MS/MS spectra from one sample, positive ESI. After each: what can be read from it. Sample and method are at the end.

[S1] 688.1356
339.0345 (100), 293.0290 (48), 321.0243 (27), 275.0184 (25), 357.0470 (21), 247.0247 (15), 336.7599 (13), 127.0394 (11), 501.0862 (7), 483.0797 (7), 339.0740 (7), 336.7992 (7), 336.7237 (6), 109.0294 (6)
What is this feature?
Likely formula C27H26O20 ([M+NH4]+, ion C27H30NO20+). Likely class: Saccharolipids. Confidence 0.96. Observed at 2.0 min.
Assigned peaks: 501.0862 = C20H21O15+ | 483.0797 = C20H19O14+ | 357.0470 = C14H13O11+ | 339.0345 = C14H11O10+ | 321.0243 = C14H9O9+ | 293.0290 = C13H9O8+ | 275.0184 = C13H7O7+ | 247.0247 = C12H7O6+ | 109.0294 = C6H5O2+
Structure candidates for C27H26O20 [M+NH4]+, most likely first: O=C(O)CC(C(=O)OCC1OC(OC(=O)c2cc(O)c(O)c(O)c2)C(O)C(O)C1O)C1c2c(cc(O)c(O)c2O)C(=O)OC1C(=O)O, p=0.09 | O=C(O)CC(C(=O)O)C1c2c(cc(O)c(O)c2O)C(=O)OC1C(=O)OC1C(CO)OC(OC(=O)c2cc(O)c(O)c(O)c2)C(O)C1O, p=0.05 | something else, p=0.86

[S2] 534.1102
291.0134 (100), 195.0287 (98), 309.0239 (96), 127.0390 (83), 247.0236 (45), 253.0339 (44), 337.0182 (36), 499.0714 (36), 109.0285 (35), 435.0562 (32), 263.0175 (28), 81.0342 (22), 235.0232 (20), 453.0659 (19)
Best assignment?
Formula candidates: C20H24NO16+ (score 0.53, explains 96%). Assuming C20H24NO16+: assigned ions: 499.0714 C20H19O15+, 453.0659 C19H17O13+, 435.0562 C19H15O12+, 337.0182 C14H9O10+, 309.0239 C13H9O9+, 291.0134 C13H7O8+, 253.0339 C11H9O7+, 247.0236 C12H7O6+, 235.0232 C11H7O6+, 195.0287 C9H7O5+, 109.0285 C6H5O2+, 81.0342 C5H5O+. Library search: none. Observed at 1.9 min.

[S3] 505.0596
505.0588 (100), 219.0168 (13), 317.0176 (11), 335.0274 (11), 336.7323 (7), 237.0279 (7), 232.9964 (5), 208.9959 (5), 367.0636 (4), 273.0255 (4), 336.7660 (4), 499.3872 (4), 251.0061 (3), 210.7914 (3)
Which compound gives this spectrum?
The ion is C20H18NaO14+. Another ion of the same compound would help confirm this. Observed at 1.9 min.

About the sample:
Source: Cunonia capensis
Mass spectrometer: Orbitrap Fusion
Sample: material: leaf; setting: botanical garden, adult live plants
Study: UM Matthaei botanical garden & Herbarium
